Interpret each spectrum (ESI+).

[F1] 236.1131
[84.0446:30] C4H6NO+, [96.0444:10] C5H6NO+, [97.0285:15] C5H5O2+, [98.0602:22] C5H8NO+, [108.0445:9] C6H6NO+, [111.0442:12] C6H7O2+, [126.0551:78] C6H8NO2+, [138.0551:100] C7H8NO2+ (loss of C2H10O4), [140.0707:25] C7H10NO2+ (loss of C2H8O4), [141.0547:17] C7H9O3+ (loss of C2H9NO3), [144.0657:24] C6H10NO3+ (loss of C3H8O3), [158.0813:26] C7H12NO3+ (loss of C2H6O3), [168.0657:30] C8H10NO3+ (loss of CH8O3), [182.0814:31] C9H12NO3+ (loss of 3 H2O), [186.0764:17] C8H12NO4+ (loss of CH6O2), [200.0917:32] C9H14NO4+ (loss of 2 H2O), [204.0869:18] C8H14NO5+ (loss of CH4O), [218.1030:31] C9H16NO5+ (loss of H2O)
ID: Likely Methyl 2-acetamido-2-deoxy-glucopyranoside, COC1OC(CO)C(O)C(O)C1NC(C)=O or a close isomer (C9H17NO6, [M+H]+). Likely class: Organooxygen compounds. (p = 0.76). Retention time: 50 s.

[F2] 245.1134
[100.1122:1] C6H14N+, [137.0711:2] C7H9N2O+, [149.0962:1], [150.0786:1], [151.0867:1] C8H11N2O+ (loss of C2H6O4), [163.0875:1] C9H11N2O+ (loss of CH6O4), [186.1000:19], [197.0924:1] C9H13N2O3+ (loss of CH4O2), [199.1084:2] C9H15N2O3+ (loss of CH2O2), [209.0923:4] C10H13N2O3+ (loss of 2 H2O), [209.1140:1], [227.1035:2] C10H15N2O4+ (loss of H2O), [230.0899:13] C9H14N2O5+•, [245.1133:100] C10H17N2O5+ precursor
ID: [M+H]+ of C10H16N2O5, probably Palythine, COC1=C(NCC(=O)O)CC(O)(CO)CC1=N. Likely class: Carboxylic acids and derivatives. (p = 0.78). Retention time: 53 s.
Structure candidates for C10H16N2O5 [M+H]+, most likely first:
- Palythine, COC1=C(NCC(=O)O)CC(O)(CO)CC1=N (0.78)
- none of these (0.22)

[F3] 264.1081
[144.0657:100] C6H10NO3+, [155.0342:6] C7H7O4+, [190.0712:11] C7H12NO5+ (loss of C3H6O2), [246.1124:7]
ID: Likely formula C10H17NO7 ([M+H]+, ion C10H18NO7+). (p = 0.75). Retention time: 72 s.
Structure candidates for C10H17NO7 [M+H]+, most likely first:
- CC(O)C(NC(CCCC(=O)O)C(=O)O)C(=O)O (0.10)
- 2-acetamido-5-(2,3-dihydroxypropoxy)-5-oxopentanoic acid, CC(=O)NC(CCC(=O)OCC(O)CO)C(=O)O (0.08)
- none of these (0.82)

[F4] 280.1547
[83.0494:2] C5H7O+, [101.0597:2] C5H9O2+, [111.0442:1] C6H7O2+, [113.0597:1] C6H9O2+, [125.0599:1] C7H9O2+, [149.0233:2] C8H5O3+, [150.0268:2], [163.0871:2], [164.0703:1] C9H10NO2+, [216.1024:1] C13H14NO2+ (loss of C2H8O2), [234.1134:1] C13H16NO3+ (loss of C2H6O), [234.1503:1], [235.1079:1], [248.0920:2], [262.1045:3], [262.1454:2], [263.1018:2], [280.1551:100] C15H22NO4+ precursor
ID: Tentative composition C15H22NO4+. (p = 0.75). Retention time: 73 s.

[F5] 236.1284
[88.0758:1] C4H10NO+, [97.0285:2] C5H5O2+, [99.0441:1] C5H7O2+, [111.0440:1] C6H7O2+, [141.0547:4] C7H9O3+ (loss of C6H9N), [162.0916:1] C10H12NO+ (loss of C3H6O2), [176.1068:2] C11H14NO+ (loss of C2H4O2), [183.0656:1], [190.0862:2] C11H12NO2+ (loss of C2H6O), [190.1216:3], [192.1018:2] C11H14NO2+ (loss of C2H4O), [200.1071:1] C13H14NO+ (loss of 2 H2O), [201.0765:2], [204.1214:2], [218.0824:5], [218.1178:7] C13H16NO2+ (loss of H2O), [218.1540:2], [236.1284:100] C13H18NO3+ precursor
ID: Likely formula C13H17NO3 ([M+H]+, ion C13H18NO3+). (p = 0.70). Retention time: 74 s.

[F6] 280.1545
[101.0597:1] C5H9O2+, [111.0441:1] C6H7O2+, [113.0598:2] C6H9O2+, [127.0390:1] C6H7O3+, [149.0235:2] C8H5O3+, [150.0267:2], [194.1172:1] C11H16NO2+ (loss of C4H6O2), [216.1032:1], [216.1385:2] C14H18NO+ (loss of CH2O2 + H2O), [220.1338:2] C13H18NO2+ (loss of C2H4O2), [234.1138:1], [234.1497:2] C14H20NO2+ (loss of CH2O2), [235.1084:2], [248.0923:2], [262.1055:4], [262.1458:3], [263.1007:4], [280.1550:100] C15H22NO4+ precursor
ID: Tentative composition C15H22NO4+. (p = 0.81). Retention time: 79 s.

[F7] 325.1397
[124.0756:6] C7H10NO+, [168.0657:4] C8H10NO3+, [220.0967:5] C12H14NO3+, [251.1394:7] C13H19N2O3+ (loss of C2H2O3), [261.0856:4], [262.1079:8] C14H16NO4+ (loss of CH5NO2), [263.1031:5] C13H15N2O4+ (loss of C2H6O2), [263.1387:5] C14H19N2O3+ (loss of CH2O3), [265.1190:5] C13H17N2O4+ (loss of C2H4O2), [279.1343:9] C14H19N2O4+ (loss of CH2O2), [280.1223:7], [289.0809:5], [289.1172:12], [290.1039:7], [307.0925:16], [307.1292:31] C15H19N2O5+ (loss of H2O), [308.1175:14], [325.1413:100] C15H21N2O6+ precursor
ID: Likely formula C15H20N2O6 ([M+H]+, ion C15H21N2O6+). (p = 0.73). Retention time: 81 s.

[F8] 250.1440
[98.0601:4] C5H8NO+, [111.0440:3] C6H7O2+, [113.0598:3] C6H9O2+, [118.0502:3] C4H8NO3+, [124.0759:7] C7H10NO+, [126.0551:7] C6H8NO2+, [127.0754:8] C7H11O2+, [128.0788:9], [138.0549:5] C7H8NO2+, [140.0708:5] C7H10NO2+, [141.0550:5] C7H9O3+, [168.0667:3] C8H10NO3+ (loss of C6H10), [204.1011:4], [218.1017:6], [232.0965:9], [232.1164:3], [232.1364:4], [250.1443:100] C14H20NO3+ precursor
ID: Tentative composition C14H20NO3+. (p = 0.75). Retention time: 81 s.

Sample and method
Source given for the study: Ocean Environmental Samples
Mass spectrometer: Q Exactive
Run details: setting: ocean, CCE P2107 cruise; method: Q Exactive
Study: 220420 CCEP2107JA EnvMetabOrbi
